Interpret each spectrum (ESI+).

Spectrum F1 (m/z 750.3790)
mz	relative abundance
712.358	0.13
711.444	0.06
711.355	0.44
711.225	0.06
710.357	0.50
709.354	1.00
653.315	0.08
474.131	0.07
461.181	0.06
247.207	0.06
Formula candidates: C49H52NO6+ (score 0.13, explains 75%). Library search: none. tR 13.3 min.

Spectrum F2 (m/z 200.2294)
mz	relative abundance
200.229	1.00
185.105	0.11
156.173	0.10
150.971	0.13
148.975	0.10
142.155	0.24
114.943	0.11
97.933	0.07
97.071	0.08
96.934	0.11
No formula scored well. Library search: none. tR 14.0 min.

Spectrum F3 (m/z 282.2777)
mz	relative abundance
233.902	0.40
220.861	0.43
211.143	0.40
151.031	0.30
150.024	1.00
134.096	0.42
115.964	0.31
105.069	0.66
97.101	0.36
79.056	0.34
Fragments with one fitting formula: 97.101 C7H13+, 79.056 C6H7+. No formula scored well. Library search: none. tR 9.5 min.

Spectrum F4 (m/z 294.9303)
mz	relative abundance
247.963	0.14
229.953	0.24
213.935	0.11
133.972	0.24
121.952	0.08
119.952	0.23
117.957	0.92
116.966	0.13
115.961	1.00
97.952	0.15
Reads as inorganic or metal-containing ion. Estimated probability 0.80. tR 12.0 min.

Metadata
Source given for the study: environmental samples
Acquired on: maXis
Preparation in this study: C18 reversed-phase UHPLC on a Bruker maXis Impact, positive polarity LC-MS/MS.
Setting: cave
Material: bacterial isolate
Data set: Cave Bacteria Metabolic Profiling
Keywords: Cave Bacteria
MassIVE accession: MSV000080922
